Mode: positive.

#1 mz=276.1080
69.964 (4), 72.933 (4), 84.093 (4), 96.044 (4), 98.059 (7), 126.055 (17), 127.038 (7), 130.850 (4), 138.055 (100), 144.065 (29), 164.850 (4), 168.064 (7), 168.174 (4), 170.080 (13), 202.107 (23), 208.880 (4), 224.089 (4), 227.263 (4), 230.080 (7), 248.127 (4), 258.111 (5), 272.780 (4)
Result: [M+H-H2O]+ of C11H19NO8, probably N-Acetylmuramic Acid, CC(=O)NC1C(O)OC(CO)C(O)C1OC(C)C(=O)O. Likely class: Organooxygen compounds. Estimated probability 0.71. RT 1.5 min.
Fragment ions: 96.044 C5H6NO+ | 98.059 C5H8NO+ | 126.055 C6H8NO2+ | 127.038 C6H7O3+ | 138.055 C7H8NO2+ | 144.065 C6H10NO3+ | 170.080 C8H12NO3+ | 202.107 C9H16NO4+ (loss of C2H2O3)
Ranked candidates: N-Acetylmuramic Acid, CC(=O)NC1C(O)OC(CO)C(O)C1OC(C)C(=O)O as [M+H-H2O]+ (0.71) | CC(O)=NC1C2OCC(O2)C(O)C1OC(C)C(=O)O as [M+H]+ (0.13) | something else (0.16)

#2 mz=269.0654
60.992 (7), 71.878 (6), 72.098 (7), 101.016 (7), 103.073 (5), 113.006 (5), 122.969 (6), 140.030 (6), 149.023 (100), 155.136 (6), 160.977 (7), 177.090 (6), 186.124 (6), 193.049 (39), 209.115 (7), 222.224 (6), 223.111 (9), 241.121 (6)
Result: Tentative composition C12H13O7+. Estimated probability 0.81. RT 8.2 min.
Fragment ions: 60.992 CHO3+ | 149.023 C8H5O3+ | 193.049 C10H9O4+ (loss of C2H4O3)

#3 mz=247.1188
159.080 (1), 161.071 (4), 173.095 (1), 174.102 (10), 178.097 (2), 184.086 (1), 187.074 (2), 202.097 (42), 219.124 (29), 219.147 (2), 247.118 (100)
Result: Likely formula C12H14N4O2 ([M+H]+, ion C12H15N4O2+). Estimated probability 0.76. RT 3.0 min.
Fragment ions: 161.071 C9H9N2O+ (loss of C3H6N2O) | 174.102 C10H12N3+ (loss of C2H3NO2) | 178.097 C9H12N3O+ (loss of C3H3NO) | 202.097 C11H12N3O+ (loss of CH3NO) | 219.124 C11H15N4O+ (loss of CO) | 247.118 C12H15N4O2+ (precursor)

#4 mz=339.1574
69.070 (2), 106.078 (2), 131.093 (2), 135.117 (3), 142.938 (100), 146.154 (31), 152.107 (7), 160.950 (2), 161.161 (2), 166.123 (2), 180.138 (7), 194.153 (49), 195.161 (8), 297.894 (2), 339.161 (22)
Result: Fragments with one fitting formula: 152.107 C9H14NO+, 146.154 C8H20NO+. RT 21.8 min.

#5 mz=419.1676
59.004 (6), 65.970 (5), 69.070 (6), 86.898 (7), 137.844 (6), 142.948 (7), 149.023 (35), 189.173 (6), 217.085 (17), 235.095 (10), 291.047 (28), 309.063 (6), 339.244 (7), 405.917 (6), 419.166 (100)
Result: Tentative composition C20H28NaO8+. Estimated probability 0.82. RT 17.1 min.
Fragment ions: 69.070 C5H9+ | 149.023 C8H5O3+ | 217.085 C13H13O3+ | 235.095 C13H15O4+ | 291.047 C12H12NaO7+ | 419.166 C20H28NaO8+ (precursor)

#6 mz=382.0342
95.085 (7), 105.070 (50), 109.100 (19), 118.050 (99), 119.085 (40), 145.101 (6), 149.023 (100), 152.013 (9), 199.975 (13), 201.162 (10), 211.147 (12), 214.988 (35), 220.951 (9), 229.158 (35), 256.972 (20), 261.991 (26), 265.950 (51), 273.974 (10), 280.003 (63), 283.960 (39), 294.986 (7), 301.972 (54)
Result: Fragments with one fitting formula: 145.101 C11H13+, 119.085 C9H11+, 118.050 C4H8NO3+, 105.070 C8H9+. RT 9.4 min.

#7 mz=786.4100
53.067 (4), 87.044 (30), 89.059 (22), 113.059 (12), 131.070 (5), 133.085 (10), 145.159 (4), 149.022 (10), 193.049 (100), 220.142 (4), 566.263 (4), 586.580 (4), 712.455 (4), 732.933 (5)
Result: Tentative composition C35H64NO18+. Estimated probability 0.53. RT 11.1 min.
Fragment ions: 87.044 C4H7O2+ | 89.059 C4H9O2+ | 113.059 C6H9O2+ | 131.070 C6H11O3+ | 133.085 C6H13O3+ | 149.022 C8H5O3+ | 193.049 C10H9O4+ | 566.263 C21H44NO16+

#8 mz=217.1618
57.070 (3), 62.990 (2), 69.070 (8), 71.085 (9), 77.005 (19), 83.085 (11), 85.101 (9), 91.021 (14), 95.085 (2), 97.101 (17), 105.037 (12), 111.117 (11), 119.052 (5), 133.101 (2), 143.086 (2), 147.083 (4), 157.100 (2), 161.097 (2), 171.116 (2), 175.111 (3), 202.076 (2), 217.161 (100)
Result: Likely formula C12H24OS ([M+H]+, ion C12H25OS+). Estimated probability 0.89. RT 13.9 min.
Fragment ions: 57.070 C4H9+ | 62.990 CH3OS+ | 69.070 C5H9+ | 71.085 C5H11+ | 77.005 C2H5OS+ | 83.085 C6H11+ | 85.101 C6H13+ | 91.021 C3H7OS+ | 95.085 C7H11+ | 97.101 C7H13+ | 105.037 C4H9OS+ | 111.117 C8H15+ | 119.052 C5H11OS+ (loss of C7H14) | 147.083 C7H15OS+ (loss of C5H10) | 217.161 C12H25OS+ (precursor)

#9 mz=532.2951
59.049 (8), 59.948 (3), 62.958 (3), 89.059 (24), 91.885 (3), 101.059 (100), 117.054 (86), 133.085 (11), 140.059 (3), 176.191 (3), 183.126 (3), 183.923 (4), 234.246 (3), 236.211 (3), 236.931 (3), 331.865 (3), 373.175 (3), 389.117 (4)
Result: Likely formula C22H42O13 ([M+NH4]+, ion C22H46NO13+). Estimated probability 0.86. RT 8.9 min.
Fragment ions: 59.049 C3H7O+ | 89.059 C4H9O2+ | 101.059 C5H9O2+ | 117.054 C5H9O3+
Ranked candidates for C22H42O13 [M+NH4]+: COC(=O)COCCOCCOCCOCCOCCOCCOCCOCCOCC(=O)OC (0.33) | O=C(O)CCOCCOCCOCCOCCOCCOCCOCCOCCOCCC(=O)O (0.19) | something else (0.48)

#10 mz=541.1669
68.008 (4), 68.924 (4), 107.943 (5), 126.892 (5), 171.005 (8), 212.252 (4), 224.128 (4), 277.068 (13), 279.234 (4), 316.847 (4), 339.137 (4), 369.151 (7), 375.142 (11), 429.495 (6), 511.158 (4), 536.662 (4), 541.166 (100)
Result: Tentative composition C26H30NaO11+. RT 13.2 min.

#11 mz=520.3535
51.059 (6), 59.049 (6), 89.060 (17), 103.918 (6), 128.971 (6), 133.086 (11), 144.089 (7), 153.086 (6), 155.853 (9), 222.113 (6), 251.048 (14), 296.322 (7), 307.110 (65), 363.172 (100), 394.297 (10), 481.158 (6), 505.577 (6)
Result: Tentatively bis(2,4-ditert-butylphenyl) ethyl phosphate, CCOP(=O)(Oc1ccc(C(C)(C)C)cc1C(C)(C)C)Oc1ccc(C(C)(C)C)cc1C(C)(C)C (C30H47O4P, [M+NH4]+). RT 22.0 min.

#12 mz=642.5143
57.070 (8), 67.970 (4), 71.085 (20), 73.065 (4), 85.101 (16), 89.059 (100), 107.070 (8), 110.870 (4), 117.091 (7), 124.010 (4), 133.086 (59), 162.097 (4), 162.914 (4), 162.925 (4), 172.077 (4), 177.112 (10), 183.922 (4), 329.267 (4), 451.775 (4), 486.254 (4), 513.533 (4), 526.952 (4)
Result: [M+NH4]+ of C33H68O10; a weak lead is CCCCCCCCCCCCCCCOCCOCCOCCOCCOCCOCCOCCOCCOCCO or something close to it. Likely class: Organooxygen compounds. Estimated probability 0.56. RT 21.2 min.
Fragment ions: 57.070 C4H9+ | 71.085 C5H11+ | 73.065 C4H9O+ | 85.101 C6H13+ | 89.059 C4H9O2+ | 107.070 C4H11O3+ | 117.091 C6H13O2+ | 133.086 C6H13O3+ | 177.112 C8H17O4+
Ranked candidates for C33H68O10 [M+NH4]+: CCCCCCCCCCCCCCCOCCOCCOCCOCCOCCOCCOCCOCCOCCO (0.56) | something else (0.44)

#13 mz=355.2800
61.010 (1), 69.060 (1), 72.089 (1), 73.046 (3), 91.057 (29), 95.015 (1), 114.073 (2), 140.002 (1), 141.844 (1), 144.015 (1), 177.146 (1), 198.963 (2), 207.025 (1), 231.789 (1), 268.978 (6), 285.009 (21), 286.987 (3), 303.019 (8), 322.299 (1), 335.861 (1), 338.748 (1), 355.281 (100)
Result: Tentative composition C19H40NaO4+. Another ion of the same compound would help confirm this. RT 20.4 min.

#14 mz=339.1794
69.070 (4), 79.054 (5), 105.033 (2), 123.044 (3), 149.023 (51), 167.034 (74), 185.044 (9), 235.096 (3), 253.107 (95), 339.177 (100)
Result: Ranked ion formulas (unconfirmed): C18H27O6+ 0.77. The first would be C18H26O6 as [M+H]+. Assuming C18H27O6+: fragments: 253.107 C13H17O5+, 185.044 C8H9O5+, 167.034 C8H7O4+, 149.023 C8H5O3+, 79.054 C6H7+, 69.070 C5H9+. RT 13.9 min.

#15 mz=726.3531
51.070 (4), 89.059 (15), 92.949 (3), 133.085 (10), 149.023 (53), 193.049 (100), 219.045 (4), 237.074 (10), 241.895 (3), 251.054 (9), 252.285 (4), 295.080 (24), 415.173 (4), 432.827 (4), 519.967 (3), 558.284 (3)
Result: Fragments with one fitting formula: 133.085 C6H13O3+, 89.059 C4H9O2+. Possible markers: 89.059 (polyethylene glycol unit). RT 10.6 min.

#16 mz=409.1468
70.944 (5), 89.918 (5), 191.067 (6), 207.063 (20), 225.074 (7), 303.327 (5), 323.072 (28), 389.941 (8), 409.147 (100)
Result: Tentative composition C18H26NaO9+. Estimated probability 0.74. RT 12.6 min.
Fragment ions: 191.067 C9H12NaO3+ | 207.063 C9H12NaO4+ | 225.074 C9H14NaO5+ | 323.072 C13H16NaO8+ (loss of C5H10O) | 409.147 C18H26NaO9+ (precursor)

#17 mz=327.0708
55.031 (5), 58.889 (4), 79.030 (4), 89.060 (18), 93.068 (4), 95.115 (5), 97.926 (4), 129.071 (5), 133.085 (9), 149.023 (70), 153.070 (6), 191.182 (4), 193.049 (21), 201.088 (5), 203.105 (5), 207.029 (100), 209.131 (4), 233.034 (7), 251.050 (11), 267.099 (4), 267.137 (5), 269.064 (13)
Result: Ranked ion formulas (unconfirmed): C14H15O9+ 0.80. The first would be C14H14O9 as [M+H]+. Assuming C14H15O9+: fragments: 207.029 C10H7O5+, 193.049 C10H9O4+, 153.070 C12H9+, 149.023 C8H5O3+, 89.060 C4H9O2+. RT 8.2 min.

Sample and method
Source given for the study: environmental samples
MS platform: Q Exactive
Preparation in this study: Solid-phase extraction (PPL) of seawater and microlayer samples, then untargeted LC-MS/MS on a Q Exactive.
Setting: seaspray mesocosm
Material: sea surface microlayer
Extract: solid-phase extraction (PPL)
Study: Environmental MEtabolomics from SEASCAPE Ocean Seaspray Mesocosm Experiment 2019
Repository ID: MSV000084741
